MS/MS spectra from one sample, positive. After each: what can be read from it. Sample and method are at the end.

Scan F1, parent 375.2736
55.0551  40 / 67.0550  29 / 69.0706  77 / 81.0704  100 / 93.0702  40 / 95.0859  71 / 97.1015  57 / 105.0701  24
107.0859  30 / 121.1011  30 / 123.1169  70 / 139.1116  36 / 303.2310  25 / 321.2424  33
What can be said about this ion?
C20H39O6+; most likely C20H38O6 as [M+H]+. No structure assigned. (p = 0.87). CE 27.5.
Annotated peaks: 321.2424: C20H33O3+ (3 H2O lost); 303.2310: C20H31O2+ (H8O4 lost); 139.1116: C9H15O+; 123.1169: C9H15+; 121.1011: C9H13+; 107.0859: C8H11+; 105.0701: C8H9+; 97.1015: C7H13+; 95.0859: C7H11+; 93.0702: C7H9+; 81.0704: C6H9+; 69.0706: C5H9+; 67.0550: C5H7+; 55.0551: C4H7+

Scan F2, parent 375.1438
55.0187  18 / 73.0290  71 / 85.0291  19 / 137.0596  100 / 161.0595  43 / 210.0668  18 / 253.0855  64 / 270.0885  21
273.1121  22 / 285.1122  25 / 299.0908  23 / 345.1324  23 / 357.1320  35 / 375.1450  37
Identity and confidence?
C20H23O7+; most likely C20H22O7 as [M+H]+. No structure assigned. (p = 0.78). CE 27.5.
Structure candidates for C20H22O7 [M+H]+, most likely first: 36% COc1cc(C2Oc3c(OC)cc(C(=O)CCO)cc3C2CO)ccc1O; 64% not listed
Annotated peaks: 375.1450: C20H23O7+ precursor; 345.1324: C19H21O6+ (CH2O lost); 299.0908: C17H15O5+ (C3H8O2 lost); 285.1122: C17H17O4+ (C3H6O3 lost); 273.1121: C16H17O4+; 270.0885: C16H14O4+•; 253.0855: C16H13O3+; 210.0668: C14H10O2+•; 161.0595: C10H9O2+; 137.0596: C8H9O2+; 85.0291: C4H5O2+; 73.0290: C3H5O2+; 55.0187: C3H3O+

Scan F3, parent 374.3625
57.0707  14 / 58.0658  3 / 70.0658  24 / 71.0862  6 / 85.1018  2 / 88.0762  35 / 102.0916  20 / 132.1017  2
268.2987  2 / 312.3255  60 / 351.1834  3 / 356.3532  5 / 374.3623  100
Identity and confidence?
Tentatively 2-[hexadecyl-[2-(2-hydroxyethoxy)ethyl]amino]ethanol, CCCCCCCCCCCCCCCCN(CCO)CCOCCO or a related isomer (C22H47NO3, [M+H]+). (p = 0.61). CE 27.5.
Structure candidates for C22H47NO3 [M+H]+, most likely first: 61% 2-[hexadecyl-[2-(2-hydroxyethoxy)ethyl]amino]ethanol, CCCCCCCCCCCCCCCCN(CCO)CCOCCO; 39% not listed
Annotated peaks: 374.3623: C22H48NO3+ precursor; 356.3532: C22H46NO2+ (H2O lost); 312.3255: C20H42NO+ (C2H6O2 lost); 102.0916: C5H12NO+; 88.0762: C4H10NO+; 71.0862: C5H11+; 70.0658: C4H8N+; 58.0658: C3H8N+; 57.0707: C4H9+

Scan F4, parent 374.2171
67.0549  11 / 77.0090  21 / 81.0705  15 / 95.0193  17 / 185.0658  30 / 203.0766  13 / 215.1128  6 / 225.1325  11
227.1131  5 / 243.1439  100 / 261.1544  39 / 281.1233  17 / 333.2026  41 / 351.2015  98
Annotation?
Low-mass fragments fit 81.0705 C6H9+, 67.0549 C5H7+. CE 27.5.

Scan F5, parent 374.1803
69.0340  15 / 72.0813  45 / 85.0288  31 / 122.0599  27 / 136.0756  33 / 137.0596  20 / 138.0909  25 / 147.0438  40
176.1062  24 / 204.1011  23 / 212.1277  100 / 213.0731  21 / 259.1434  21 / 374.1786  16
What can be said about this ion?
Tentative composition C17H28NO8+. (p = 0.77). CE 27.5.
Annotated peaks: 374.1786: C17H28NO8+ precursor; 212.1277: C11H18NO3+; 204.1011: C12H14NO2+; 176.1062: C11H14NO+; 147.0438: C9H7O2+; 138.0909: C8H12NO+; 137.0596: C8H9O2+; 136.0756: C8H10NO+; 122.0599: C7H8NO+; 85.0288: C4H5O2+; 72.0813: C4H10N+; 69.0340: C4H5O+

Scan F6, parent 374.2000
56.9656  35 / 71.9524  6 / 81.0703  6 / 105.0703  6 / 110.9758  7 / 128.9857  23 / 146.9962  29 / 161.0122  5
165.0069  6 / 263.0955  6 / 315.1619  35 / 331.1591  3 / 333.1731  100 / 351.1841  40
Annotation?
Low-mass fragments fit 105.0703 C8H9+, 81.0703 C6H9+. CE 27.5.

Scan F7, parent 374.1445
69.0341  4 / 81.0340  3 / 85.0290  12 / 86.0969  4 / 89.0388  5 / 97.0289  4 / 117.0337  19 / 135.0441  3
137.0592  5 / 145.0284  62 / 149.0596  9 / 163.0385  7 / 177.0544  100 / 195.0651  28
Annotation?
Tentatively COc1cc(C=CC(=O)O)ccc1OC1OC(CO)C(O)C(O)C1O or a related isomer (C16H20O9, [M+NH4]+). Likely class: Organooxygen compounds. (p = 0.61). CE 27.5.
Structure candidates for C16H20O9 [M+NH4]+, most likely first: 61% COc1cc(C=CC(=O)O)ccc1OC1OC(CO)C(O)C(O)C1O; 12% Feruloyl Hexoside, COc1cc(C=CC(=O)OC2OC(CO)C(O)C(O)C2O)ccc1O; 27% not listed
Annotated peaks: 195.0651: C10H11O4+; 177.0544: C10H9O3+; 163.0385: C9H7O3+; 149.0596: C9H9O2+; 145.0284: C9H5O2+; 137.0592: C8H9O2+; 117.0337: C8H5O+; 97.0289: C5H5O2+; 89.0388: C7H5+; 85.0290: C4H5O2+

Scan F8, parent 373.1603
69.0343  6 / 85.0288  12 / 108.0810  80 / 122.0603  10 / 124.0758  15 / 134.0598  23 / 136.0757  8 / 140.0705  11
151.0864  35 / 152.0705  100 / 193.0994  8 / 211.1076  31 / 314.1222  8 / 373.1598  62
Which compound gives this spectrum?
Losses from the precursor: C6H10O5 to 211.1076. Ranked ion formulas (unconfirmed): C16H25N2O8+ 0.53. Assuming C16H25N2O8+: main product ions: 211.1076 C10H15N2O3+, 152.0705 C8H10NO2+, 151.0864 C8H11N2O+, 140.0705 C7H10NO2+, 136.0757 C8H10NO+, 134.0598 C8H8NO+, 124.0758 C7H10NO+, 122.0603 C7H8NO+, 108.0810 C7H10N+, 85.0288 C4H5O2+, 69.0343 C4H5O+. CE 27.5.

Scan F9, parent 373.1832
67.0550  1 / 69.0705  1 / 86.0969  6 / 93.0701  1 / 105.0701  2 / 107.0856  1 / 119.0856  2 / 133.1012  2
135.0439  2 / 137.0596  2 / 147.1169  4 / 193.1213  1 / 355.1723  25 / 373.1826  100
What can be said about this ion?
Losses from the precursor: H2O to 355.1723. Low-mass fragments fit 147.1169 C11H15+, 133.1012 C10H13+, 119.0856 C9H11+, 105.0701 C8H9+, 86.0969 C5H12N+. Possible markers: 86.0969 (leucine or isoleucine immonium). CE 27.5.

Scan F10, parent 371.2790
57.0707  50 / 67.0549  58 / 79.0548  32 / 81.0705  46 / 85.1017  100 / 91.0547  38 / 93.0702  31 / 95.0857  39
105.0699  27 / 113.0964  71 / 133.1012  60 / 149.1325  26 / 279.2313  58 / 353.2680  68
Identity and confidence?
Tentatively the lipid MG 18:2;O (C21H38O5, [M+H]+). (p = 0.52). CE 27.5.
Annotated peaks: 353.2680: C21H37O4+ (H2O lost); 279.2313: C18H31O2+ (C3H8O3 lost); 149.1325: C11H17+; 133.1012: C10H13+; 113.0964: C7H13O+; 105.0699: C8H9+; 95.0857: C7H11+; 93.0702: C7H9+; 91.0547: C7H7+; 85.1017: C6H13+; 81.0705: C6H9+; 79.0548: C6H7+; 67.0549: C5H7+; 57.0707: C4H9+

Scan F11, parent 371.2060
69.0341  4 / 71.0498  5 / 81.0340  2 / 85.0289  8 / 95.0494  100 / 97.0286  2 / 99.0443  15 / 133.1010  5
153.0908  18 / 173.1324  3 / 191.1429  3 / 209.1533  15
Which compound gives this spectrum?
C19H31O7+; most likely C19H30O7 as [M+H]+. No structure assigned. (p = 0.86). CE 27.5.
Annotated peaks: 209.1533: C13H21O2+; 153.0908: C9H13O2+; 133.1010: C10H13+; 99.0443: C5H7O2+; 95.0494: C6H7O+; 85.0289: C4H5O2+; 71.0498: C4H7O+

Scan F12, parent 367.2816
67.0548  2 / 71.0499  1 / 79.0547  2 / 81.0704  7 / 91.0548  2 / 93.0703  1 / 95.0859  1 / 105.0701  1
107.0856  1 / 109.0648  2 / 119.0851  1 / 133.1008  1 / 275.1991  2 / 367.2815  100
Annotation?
Low-mass fragments fit 133.1008 C10H13+, 119.0851 C9H11+, 109.0648 C7H9O+, 107.0856 C8H11+, 105.0701 C8H9+, 95.0859 C7H11+, 93.0703 C7H9+, 91.0548 C7H7+, 81.0704 C6H9+, 79.0547 C6H7+, 67.0548 C5H7+. Possible markers: 91.0548 (benzyl or tropylium). CE 27.5.

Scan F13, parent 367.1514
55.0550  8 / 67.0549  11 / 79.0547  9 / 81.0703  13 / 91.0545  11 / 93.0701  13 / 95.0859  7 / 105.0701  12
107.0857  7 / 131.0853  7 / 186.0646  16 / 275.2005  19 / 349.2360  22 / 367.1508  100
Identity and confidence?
Tentative composition C20H24NaO5+. (p = 0.60). CE 27.5.
Annotated peaks: 367.1508: C20H24NaO5+ precursor; 186.0646: C10H11NaO2+•; 131.0853: C10H11+; 107.0857: C8H11+; 105.0701: C8H9+; 95.0859: C7H11+; 93.0701: C7H9+; 91.0545: C7H7+; 81.0703: C6H9+; 79.0547: C6H7+; 67.0549: C5H7+; 55.0550: C4H7+

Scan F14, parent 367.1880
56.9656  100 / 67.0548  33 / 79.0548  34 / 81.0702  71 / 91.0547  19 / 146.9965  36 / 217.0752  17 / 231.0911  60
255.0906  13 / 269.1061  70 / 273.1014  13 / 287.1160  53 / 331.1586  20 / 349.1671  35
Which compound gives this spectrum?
Reads as metal adduct ion. (p = 0.54). CE 27.5.

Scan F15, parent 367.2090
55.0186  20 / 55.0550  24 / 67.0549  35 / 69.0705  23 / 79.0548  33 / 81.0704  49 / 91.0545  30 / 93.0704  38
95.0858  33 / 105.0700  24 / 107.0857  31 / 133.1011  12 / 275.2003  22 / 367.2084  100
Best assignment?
C18H32NaO6+; most likely C18H32O6 as [M+Na]+. No structure assigned. (p = 0.85). CE 27.5.
Annotated peaks: 367.2084: C18H32NaO6+ precursor; 275.2003: C18H27O2+ (H5NaO4 lost); 133.1011: C10H13+; 107.0857: C8H11+; 105.0700: C8H9+; 95.0858: C7H11+; 93.0704: C7H9+; 91.0545: C7H7+; 81.0704: C6H9+; 79.0548: C6H7+; 69.0705: C5H9+; 67.0549: C5H7+; 55.0550: C4H7+; 55.0186: C3H3O+

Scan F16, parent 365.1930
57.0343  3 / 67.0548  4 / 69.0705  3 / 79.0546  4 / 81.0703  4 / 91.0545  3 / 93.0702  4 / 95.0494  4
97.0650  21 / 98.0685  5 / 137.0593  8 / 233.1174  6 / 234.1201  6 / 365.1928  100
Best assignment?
C18H30NaO6+; most likely C18H30O6 as [M+Na]+. No structure assigned. (p = 0.78). CE 27.5.
Annotated peaks: 365.1928: C18H30NaO6+ precursor; 137.0593: C8H9O2+; 97.0650: C6H9O+; 95.0494: C6H7O+; 93.0702: C7H9+; 91.0545: C7H7+; 81.0703: C6H9+; 79.0546: C6H7+; 69.0705: C5H9+; 67.0548: C5H7+; 57.0343: C3H5O+

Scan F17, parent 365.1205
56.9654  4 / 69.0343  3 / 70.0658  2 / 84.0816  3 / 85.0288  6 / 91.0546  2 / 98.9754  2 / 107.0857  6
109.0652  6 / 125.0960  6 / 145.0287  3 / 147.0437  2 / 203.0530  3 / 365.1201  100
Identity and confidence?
Low-mass fragments fit 125.0960 C8H13O+, 109.0652 C7H9O+, 107.0857 C8H11+, 91.0546 C7H7+, 85.0288 C4H5O2+, 70.0658 C4H8N+. Possible markers: 91.0546 (benzyl or tropylium), 70.0658 (proline immonium). CE 27.5.

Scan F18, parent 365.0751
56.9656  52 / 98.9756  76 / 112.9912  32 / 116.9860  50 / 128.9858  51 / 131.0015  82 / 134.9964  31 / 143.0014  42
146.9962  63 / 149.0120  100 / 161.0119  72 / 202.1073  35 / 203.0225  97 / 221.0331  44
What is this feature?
Losses from the precursor: C6H10O5 to 203.0225. CE 27.5.

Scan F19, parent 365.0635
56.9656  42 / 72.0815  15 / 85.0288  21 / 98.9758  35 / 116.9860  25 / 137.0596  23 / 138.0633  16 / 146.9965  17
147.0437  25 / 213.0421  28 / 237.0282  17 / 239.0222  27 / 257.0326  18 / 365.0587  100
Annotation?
Low-mass fragments fit 85.0288 C4H5O2+, 72.0815 C4H10N+. CE 27.5.

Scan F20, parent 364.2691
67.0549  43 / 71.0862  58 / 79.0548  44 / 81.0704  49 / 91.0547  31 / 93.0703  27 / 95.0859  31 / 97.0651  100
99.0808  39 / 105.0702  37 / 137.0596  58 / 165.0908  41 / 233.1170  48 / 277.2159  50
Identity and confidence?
Ranked ion formulas (unconfirmed): C18H38NO6+ 0.78. If right, neutral C18H34O6, [M+NH4]+. Assuming C18H38NO6+: main product ions: 165.0908 C10H13O2+, 137.0596 C8H9O2+, 105.0702 C8H9+, 99.0808 C6H11O+, 97.0651 C6H9O+, 95.0859 C7H11+, 93.0703 C7H9+, 91.0547 C7H7+, 81.0704 C6H9+, 79.0548 C6H7+, 71.0862 C5H11+, 67.0549 C5H7+. CE 27.5.

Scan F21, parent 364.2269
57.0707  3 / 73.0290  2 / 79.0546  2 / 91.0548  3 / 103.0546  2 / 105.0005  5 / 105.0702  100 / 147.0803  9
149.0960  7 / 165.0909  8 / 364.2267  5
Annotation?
C24H30NO2+; most likely C24H26O2 as [M+NH4]+. No structure assigned. Likely class: Benzene and substituted derivatives. (p = 0.87). CE 27.5.
Annotated peaks: 364.2267: C24H30NO2+ precursor; 165.0909: C10H13O2+; 149.0960: C10H13O+; 147.0803: C10H11O+; 105.0702: C8H9+

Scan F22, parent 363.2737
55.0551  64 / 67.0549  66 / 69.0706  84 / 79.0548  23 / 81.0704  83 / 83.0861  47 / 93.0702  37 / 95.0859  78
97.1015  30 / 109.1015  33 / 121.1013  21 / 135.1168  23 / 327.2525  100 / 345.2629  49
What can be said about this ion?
Probably MG 16:0;O2, C19H38O6, as [M+H]+. (p = 0.80). CE 27.5.
Annotated peaks: 345.2629: C19H37O5+ (H2O lost); 327.2525: C19H35O4+ (2 H2O lost); 135.1168: C10H15+; 121.1013: C9H13+; 109.1015: C8H13+; 97.1015: C7H13+; 95.0859: C7H11+; 93.0702: C7H9+; 83.0861: C6H11+; 81.0704: C6H9+; 79.0548: C6H7+; 69.0706: C5H9+; 67.0549: C5H7+; 55.0551: C4H7+

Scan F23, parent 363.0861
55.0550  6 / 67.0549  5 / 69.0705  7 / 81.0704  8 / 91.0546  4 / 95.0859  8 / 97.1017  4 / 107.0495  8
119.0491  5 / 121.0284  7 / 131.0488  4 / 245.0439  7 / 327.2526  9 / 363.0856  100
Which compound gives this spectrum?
Low-mass fragments fit 107.0495 C7H7O+, 97.1017 C7H13+, 95.0859 C7H11+, 91.0546 C7H7+, 81.0704 C6H9+, 69.0705 C5H9+, 67.0549 C5H7+. Possible markers: 91.0546 (benzyl or tropylium). CE 27.5.

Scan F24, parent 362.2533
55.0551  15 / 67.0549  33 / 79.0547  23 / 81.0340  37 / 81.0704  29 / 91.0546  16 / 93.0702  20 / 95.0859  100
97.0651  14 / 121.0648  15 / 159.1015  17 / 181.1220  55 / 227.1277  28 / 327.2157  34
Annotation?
Tentative composition C18H36NO6+. (p = 0.58). CE 27.5.
Annotated peaks: 327.2157: C18H31O5+ (H2O + NH3 lost); 181.1220: C11H17O2+; 159.1015: C8H15O3+; 121.0648: C8H9O+; 97.0651: C6H9O+; 95.0859: C7H11+; 93.0702: C7H9+; 91.0546: C7H7+; 81.0704: C6H9+; 81.0340: C5H5O+; 79.0547: C6H7+; 67.0549: C5H7+; 55.0551: C4H7+

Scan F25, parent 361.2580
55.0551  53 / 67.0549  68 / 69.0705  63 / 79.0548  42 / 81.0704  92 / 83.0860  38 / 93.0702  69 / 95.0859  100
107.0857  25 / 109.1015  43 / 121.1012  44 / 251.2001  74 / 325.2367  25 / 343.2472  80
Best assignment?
Tentatively the lipid MG 16:1;O2 (C19H36O6, [M+H]+). (p = 0.56). CE 27.5.
Annotated peaks: 343.2472: C19H35O5+ (H2O lost); 325.2367: C19H33O4+ (2 H2O lost); 251.2001: C16H27O2+; 121.1012: C9H13+; 109.1015: C8H13+; 107.0857: C8H11+; 95.0859: C7H11+; 93.0702: C7H9+; 83.0860: C6H11+; 81.0704: C6H9+; 79.0548: C6H7+; 69.0705: C5H9+; 67.0549: C5H7+; 55.0551: C4H7+

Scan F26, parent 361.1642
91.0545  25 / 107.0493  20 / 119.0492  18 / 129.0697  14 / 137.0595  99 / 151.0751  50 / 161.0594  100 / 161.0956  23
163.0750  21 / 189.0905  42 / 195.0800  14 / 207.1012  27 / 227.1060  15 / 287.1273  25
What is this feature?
C20H25O6+; most likely C20H24O6 as [M+H]+. No structure assigned. (p = 0.90). CE 27.5.
Structure candidates, most likely first: 23% Dihydrodehydrodiconiferyl alcohol, COc1cc(C2Oc3c(OC)cc(CCCO)cc3C2CO)ccc1O as [M+H]+; 5% COc1cc(C2Oc3c(OC)cc(C(O)C(C)O)cc3C2C)ccc1O as [M+H]+; 3% 4,7,9,9'-Tetrahydroxy-3,3'-dimethoxy-8-O-4'-neolignan, COc1cc(C(O)C(CO)Oc2ccc(CCCO)cc2OC)ccc1O as [M+H-H2O]+; 69% not listed
Annotated peaks: 287.1273: C17H19O4+ (C3H6O2 lost); 227.1060: C15H15O2+; 207.1012: C12H15O3+; 195.0800: C14H11O+; 189.0905: C12H13O2+; 163.0750: C10H11O2+; 161.0956: C11H13O+; 161.0594: C10H9O2+; 151.0751: C9H11O2+; 137.0595: C8H9O2+; 129.0697: C10H9+; 119.0492: C8H7O+; 107.0493: C7H7O+; 91.0545: C7H7+

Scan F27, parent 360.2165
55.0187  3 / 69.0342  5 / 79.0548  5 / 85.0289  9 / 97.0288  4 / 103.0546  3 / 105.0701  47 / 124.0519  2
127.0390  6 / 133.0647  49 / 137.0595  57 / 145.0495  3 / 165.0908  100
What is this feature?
C21H30NO4+; most likely C21H26O4 as [M+NH4]+. No structure assigned. (p = 0.85). CE 27.5.
Annotated peaks: 165.0908: C10H13O2+; 137.0595: C8H9O2+; 133.0647: C9H9O+; 127.0390: C6H7O3+; 105.0701: C8H9+; 97.0288: C5H5O2+; 85.0289: C4H5O2+; 79.0548: C6H7+; 69.0342: C4H5O+

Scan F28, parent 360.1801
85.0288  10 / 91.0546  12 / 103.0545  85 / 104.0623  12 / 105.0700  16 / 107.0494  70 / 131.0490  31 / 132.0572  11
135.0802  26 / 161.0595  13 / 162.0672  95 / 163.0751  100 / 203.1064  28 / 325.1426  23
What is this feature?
Tentatively C=CCc1ccc(OC(C)C(O)c2ccc3c(c2)OCO3)c(OC)c1 (C20H22O5, [M+NH4]+). (p = 0.61). CE 27.5.
Structure candidates for C20H22O5 [M+NH4]+, most likely first: 61% C=CCc1ccc(OC(C)C(O)c2ccc3c(c2)OCO3)c(OC)c1; 39% not listed
Annotated peaks: 325.1426: C20H21O4+ (H2O + NH3 lost); 203.1064: C13H15O2+; 163.0751: C10H11O2+; 162.0672: C10H10O2+•; 161.0595: C10H9O2+; 135.0802: C9H11O+; 132.0572: C9H8O+•; 131.0490: C9H7O+; 107.0494: C7H7O+; 105.0700: C8H9+; 104.0623: C8H8+•; 103.0545: C8H7+; 91.0546: C7H7+; 85.0288: C4H5O2+

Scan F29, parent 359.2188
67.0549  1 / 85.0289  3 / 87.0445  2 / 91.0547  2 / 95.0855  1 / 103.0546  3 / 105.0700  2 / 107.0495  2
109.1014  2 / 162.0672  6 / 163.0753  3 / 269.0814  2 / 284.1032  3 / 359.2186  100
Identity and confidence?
C20H32NaO4+; most likely C20H32O4 as [M+Na]+. No structure assigned. (p = 0.79). CE 27.5.
Structure candidates for C20H32O4 [M+Na]+, most likely first: 30% Prostaglandin A1, CCCCCC(O)C=CC1C=CC(=O)C1CCCCCCC(=O)O; 9% PGB1, CCCCCC(O)C=CC1=C(CCCCCCC(=O)O)C(=O)CC1; 61% not listed
Annotated peaks: 359.2186: C20H32NaO4+ precursor; 163.0753: C10H11O2+; 162.0672: C10H10O2+•; 109.1014: C8H13+; 107.0495: C7H7O+; 105.0700: C8H9+; 103.0546: C8H7+; 95.0855: C7H11+; 91.0547: C7H7+; 87.0445: C4H7O2+; 85.0289: C4H5O2+; 67.0549: C5H7+

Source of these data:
Study organism: Cycas revoluta
Acquired on: Q Exactive
Title: Reference metabolome of Cycas revoluta, several tissues, redundant spectra removed
